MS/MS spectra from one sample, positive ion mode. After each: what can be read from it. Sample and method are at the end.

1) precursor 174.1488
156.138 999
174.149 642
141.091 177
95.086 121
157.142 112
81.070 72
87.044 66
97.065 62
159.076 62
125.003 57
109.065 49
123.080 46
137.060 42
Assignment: Likely formula C9H19NO2 ([M+H]+, ion C9H20NO2+). Eluted at 1.4 min.
Assigned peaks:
- 81.070 C6H9+ (loss of C3H11NO2)
- 87.044 C4H7O2+ (loss of C5H13N)
- 95.086 C7H11+ (loss of C2H9NO2)
- 97.065 C6H9O+ (loss of C3H11NO)
- 156.138 C9H18NO+ (loss of H2O)
- 174.149 C9H20NO2+ precursor

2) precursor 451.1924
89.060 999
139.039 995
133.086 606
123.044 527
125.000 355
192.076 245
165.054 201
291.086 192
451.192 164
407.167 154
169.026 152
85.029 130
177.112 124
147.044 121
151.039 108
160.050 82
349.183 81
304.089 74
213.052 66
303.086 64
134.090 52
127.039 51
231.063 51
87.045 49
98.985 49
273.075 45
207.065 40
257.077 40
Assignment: Likely formula C16H35O12P ([M+H]+, ion C16H36O12P+). Eluted at 1.4 min.
Assigned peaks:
- 85.029 C4H5O2+
- 87.045 C4H7O2+
- 89.060 C4H9O2+
- 98.985 H4O4P+
- 123.044 C7H7O2+
- 125.000 C2H6O4P+
- 127.039 C6H7O3+
- 139.039 C7H7O3+
- 147.044 C9H7O2+
- 151.039 C8H7O3+
- 165.054 C9H9O3+
- 169.026 C4H10O5P+
- 177.112 C8H17O4+
- 207.065 C11H11O4+
- 213.052 C6H14O6P+
- 231.063 C6H16O7P+
- 257.077 C8H18O7P+
- 407.167 C14H32O11P+ (loss of C2H4O)
- 451.192 C16H36O12P+ precursor
Chance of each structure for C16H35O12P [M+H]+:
- 17% O=P(O)(O)OCCOCCOCCOCCOCCOCCOCCOCCO (in silico)
- 83% none of these

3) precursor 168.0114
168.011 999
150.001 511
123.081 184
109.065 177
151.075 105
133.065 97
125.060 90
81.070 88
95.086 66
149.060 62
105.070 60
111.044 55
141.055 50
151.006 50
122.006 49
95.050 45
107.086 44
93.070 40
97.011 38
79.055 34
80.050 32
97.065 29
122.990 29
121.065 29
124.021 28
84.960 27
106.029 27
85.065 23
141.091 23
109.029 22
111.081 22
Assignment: Best ion formula, uncertain: C7H6NO2S+. Eluted at 1.2 min.

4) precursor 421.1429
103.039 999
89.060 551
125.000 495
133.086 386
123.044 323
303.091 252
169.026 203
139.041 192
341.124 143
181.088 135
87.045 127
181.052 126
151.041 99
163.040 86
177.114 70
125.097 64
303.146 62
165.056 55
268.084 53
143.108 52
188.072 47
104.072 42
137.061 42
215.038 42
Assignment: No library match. No confident formula. By mass alone: 123.044 C7H7O2+, 103.039 C4H7O3+, 89.060 C4H9O2+. Often a marker: 89.060 (polyethylene glycol unit); isomers are possible. Eluted at 1.0 min.

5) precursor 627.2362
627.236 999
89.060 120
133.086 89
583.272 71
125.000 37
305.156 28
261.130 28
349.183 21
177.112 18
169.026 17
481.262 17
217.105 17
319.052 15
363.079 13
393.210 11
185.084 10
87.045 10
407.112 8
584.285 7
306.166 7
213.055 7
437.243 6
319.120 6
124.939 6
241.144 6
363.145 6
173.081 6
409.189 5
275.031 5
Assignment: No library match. No confident formula. By mass alone: 89.060 C4H9O2+, 87.045 C4H7O2+. Often a marker: 89.060 (polyethylene glycol unit); isomers are possible. Eluted at 2.0 min.

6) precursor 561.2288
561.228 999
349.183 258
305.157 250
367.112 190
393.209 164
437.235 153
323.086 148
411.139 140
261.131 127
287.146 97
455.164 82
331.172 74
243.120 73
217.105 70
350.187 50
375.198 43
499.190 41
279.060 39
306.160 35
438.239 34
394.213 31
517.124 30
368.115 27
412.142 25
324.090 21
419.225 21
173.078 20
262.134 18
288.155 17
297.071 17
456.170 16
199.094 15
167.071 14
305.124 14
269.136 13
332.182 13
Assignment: Best ion formula, uncertain: C20H43NaO14P+. Eluted at 1.9 min.
Assigned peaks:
- 167.071 C9H11O3+
- 173.078 C6H14NaO4+
- 199.094 C8H16NaO4+
- 217.105 C8H18NaO5+
- 243.120 C10H20NaO5+
- 261.131 C10H22NaO6+
- 279.060 C8H17NaO7P+
- 287.146 C12H24NaO6+
- 297.071 C8H19NaO8P+
- 305.124 C13H21O8+
- 305.157 C12H26NaO7+
- 323.086 C10H21NaO8P+
- 331.172 C14H28NaO7+
- 349.183 C14H30NaO8+
- 367.112 C12H25NaO9P+
- 375.198 C16H32NaO8+
- 393.209 C16H34NaO9+
- 411.139 C14H29NaO10P+
- 419.225 C18H36NaO9+
- 437.235 C18H38NaO10+
- 455.164 C16H33NaO11P+
- 499.190 C18H37NaO12P+ (loss of C2H6O2)
- 561.228 C20H43NaO14P+ precursor

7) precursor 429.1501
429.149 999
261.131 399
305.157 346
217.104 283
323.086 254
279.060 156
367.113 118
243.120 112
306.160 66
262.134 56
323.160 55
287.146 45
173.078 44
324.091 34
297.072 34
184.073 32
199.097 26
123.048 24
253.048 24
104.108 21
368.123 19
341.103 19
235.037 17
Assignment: Best ion formula, uncertain: C14H31NaO11P+. Eluted at 0.7 min.
Assigned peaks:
- 173.078 C6H14NaO4+
- 199.097 C10H15O4+
- 217.104 C8H18NaO5+
- 243.120 C10H20NaO5+
- 261.131 C10H22NaO6+
- 279.060 C8H17NaO7P+
- 287.146 C12H24NaO6+
- 297.072 C8H19NaO8P+
- 305.157 C12H26NaO7+
- 323.086 C10H21NaO8P+
- 323.160 C12H29NaO6P+
- 367.113 C12H25NaO9P+ (loss of C2H6O2)
- 429.149 C14H31NaO11P+ precursor
Chance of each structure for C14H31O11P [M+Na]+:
- 11% O=P(O)(O)OCCOCCOCCOCCOCCOCCOCCO (in silico)
- 5% O=P(O)(OCCO)OCCOCCOCCOCCOCCOCCO (in silico)
- 84% none of these

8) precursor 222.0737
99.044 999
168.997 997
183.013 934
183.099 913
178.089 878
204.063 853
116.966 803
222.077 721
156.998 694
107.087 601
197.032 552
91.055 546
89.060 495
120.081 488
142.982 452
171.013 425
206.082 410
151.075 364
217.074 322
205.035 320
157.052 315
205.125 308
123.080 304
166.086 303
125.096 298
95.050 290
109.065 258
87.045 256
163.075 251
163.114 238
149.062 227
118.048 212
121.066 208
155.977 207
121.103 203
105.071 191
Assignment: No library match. No confident formula. Mass differences fit H2O to 204.063. By mass alone: 125.096 C8H13O+, 123.080 C8H11O+, 120.081 C8H10N+, 109.065 C7H9O+, 99.044 C5H7O2+, 95.050 C6H7O+, 91.055 C7H7+, 89.060 C4H9O2+, 87.045 C4H7O2+. Often a marker: 120.081 (phenylalanine immonium), 91.055 (benzyl or tropylium), 89.060 (polyethylene glycol unit); isomers are possible. Eluted at 1.0 min.

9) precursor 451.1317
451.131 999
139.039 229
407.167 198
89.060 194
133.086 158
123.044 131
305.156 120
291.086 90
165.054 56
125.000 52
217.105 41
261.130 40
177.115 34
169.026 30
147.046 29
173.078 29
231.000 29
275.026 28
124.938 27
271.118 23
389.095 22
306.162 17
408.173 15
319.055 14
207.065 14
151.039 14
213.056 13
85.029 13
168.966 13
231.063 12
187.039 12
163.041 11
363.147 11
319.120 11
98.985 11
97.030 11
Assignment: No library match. No confident formula. By mass alone: 139.039 C7H7O3+, 123.044 C7H7O2+, 89.060 C4H9O2+, 85.029 C4H5O2+. Often a marker: 89.060 (polyethylene glycol unit); isomers are possible. Eluted at 0.7 min.

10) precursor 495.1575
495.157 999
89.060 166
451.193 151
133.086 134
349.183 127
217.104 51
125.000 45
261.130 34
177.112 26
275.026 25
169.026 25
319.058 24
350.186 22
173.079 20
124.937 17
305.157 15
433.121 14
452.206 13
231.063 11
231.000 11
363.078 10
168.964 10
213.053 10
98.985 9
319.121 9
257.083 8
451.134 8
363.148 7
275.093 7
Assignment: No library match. No confident formula. By mass alone: 89.060 C4H9O2+. Often a marker: 89.060 (polyethylene glycol unit); isomers are possible. Eluted at 1.3 min.

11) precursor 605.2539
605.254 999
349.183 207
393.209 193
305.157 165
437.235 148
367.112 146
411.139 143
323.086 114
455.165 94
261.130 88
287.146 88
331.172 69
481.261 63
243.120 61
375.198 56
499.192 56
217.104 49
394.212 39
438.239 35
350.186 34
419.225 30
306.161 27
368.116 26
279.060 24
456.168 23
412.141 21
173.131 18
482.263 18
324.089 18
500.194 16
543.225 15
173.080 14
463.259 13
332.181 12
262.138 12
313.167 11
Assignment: Likely formula C22H47O15P ([M+Na]+, ion C22H47NaO15P+). This ion alone may not settle the call. Eluted at 2.0 min.
Assigned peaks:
- 173.080 C8H13O4+
- 217.104 C8H18NaO5+
- 243.120 C10H20NaO5+
- 261.130 C10H22NaO6+
- 279.060 C8H17NaO7P+
- 287.146 C12H24NaO6+
- 305.157 C12H26NaO7+
- 323.086 C10H21NaO8P+
- 331.172 C14H28NaO7+
- 349.183 C14H30NaO8+
- 367.112 C12H25NaO9P+
- 375.198 C16H32NaO8+
- 393.209 C16H34NaO9+
- 411.139 C14H29NaO10P+
- 419.225 C18H36NaO9+
- 437.235 C18H38NaO10+
- 455.165 C16H33NaO11P+
- 481.261 C20H42NaO11+
- 499.192 C18H37NaO12P+
- 605.254 C22H47NaO15P+ precursor

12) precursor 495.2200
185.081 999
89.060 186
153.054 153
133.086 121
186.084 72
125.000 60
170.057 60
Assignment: Best ion formula, uncertain: C18H40O13P+. Eluted at 1.7 min.
Assigned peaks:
- 89.060 C4H9O2+
- 125.000 C2H6O4P+
- 153.054 C8H9O3+
- 185.081 C9H13O4+

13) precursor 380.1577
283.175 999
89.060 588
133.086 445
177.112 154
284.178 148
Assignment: [M+NH4]+ of C12H26O10S; best candidate, uncertain: O=S(=O)(O)OCCOCCOCCOCCOCCOCCO. Eluted at 1.2 min.
Assigned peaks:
- 89.060 C4H9O2+
- 177.112 C8H17O4+
- 283.175 C12H27O7+ (loss of H3NO3S)
Chance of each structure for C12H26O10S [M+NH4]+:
- 63% O=S(=O)(O)OCCOCCOCCOCCOCCOCCO
- 37% none of these

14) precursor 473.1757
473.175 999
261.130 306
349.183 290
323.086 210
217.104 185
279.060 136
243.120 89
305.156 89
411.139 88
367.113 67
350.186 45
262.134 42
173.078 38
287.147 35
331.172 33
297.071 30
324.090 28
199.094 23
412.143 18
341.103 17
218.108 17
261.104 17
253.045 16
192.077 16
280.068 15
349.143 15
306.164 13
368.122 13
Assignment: Likely formula C16H35O12P ([M+Na]+, ion C16H35NaO12P+). Eluted at 1.5 min.
Assigned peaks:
- 173.078 C6H14NaO4+
- 199.094 C8H16NaO4+
- 217.104 C8H18NaO5+
- 243.120 C10H20NaO5+
- 253.045 C6H15NaO7P+
- 261.130 C10H22NaO6+
- 279.060 C8H17NaO7P+
- 287.147 C12H24NaO6+
- 297.071 C8H19NaO8P+
- 305.156 C12H26NaO7+
- 323.086 C10H21NaO8P+
- 331.172 C14H28NaO7+
- 349.143 C15H26O7P+
- 349.183 C14H30NaO8+
- 367.113 C12H25NaO9P+
- 411.139 C14H29NaO10P+ (loss of C2H6O2)
- 473.175 C16H35NaO12P+ precursor
Chance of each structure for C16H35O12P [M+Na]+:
- 14% O=P(O)(O)OCCOCCOCCOCCOCCOCCOCCOCCO (in silico)
- 86% none of these

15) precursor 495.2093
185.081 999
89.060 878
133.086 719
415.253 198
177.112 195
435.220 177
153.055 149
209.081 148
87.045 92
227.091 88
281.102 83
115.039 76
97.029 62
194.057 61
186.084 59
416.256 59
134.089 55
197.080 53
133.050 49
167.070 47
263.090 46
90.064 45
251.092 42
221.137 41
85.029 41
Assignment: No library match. No confident formula. Mass differences fit SO3 to 415.253. By mass alone: 153.055 C8H9O3+, 115.039 C5H7O3+, 97.029 C5H5O2+, 89.060 C4H9O2+, 87.045 C4H7O2+. Often a marker: 89.060 (polyethylene glycol unit); isomers are possible. Eluted at 2.0 min.

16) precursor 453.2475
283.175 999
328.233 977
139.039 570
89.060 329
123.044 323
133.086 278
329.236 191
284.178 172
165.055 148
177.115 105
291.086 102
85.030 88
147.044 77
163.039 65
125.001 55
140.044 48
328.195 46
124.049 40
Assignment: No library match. No confident formula. By mass alone: 123.044 C7H7O2+, 89.060 C4H9O2+. Often a marker: 89.060 (polyethylene glycol unit); isomers are possible. Eluted at 1.2 min.

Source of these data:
Listed for the study as a whole: Homo sapiens, environmental samples
Mass spectrometer: Orbitrap (Q-Exactive)
Study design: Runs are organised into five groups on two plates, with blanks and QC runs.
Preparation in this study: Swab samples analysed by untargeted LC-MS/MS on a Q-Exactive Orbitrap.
Material: swab
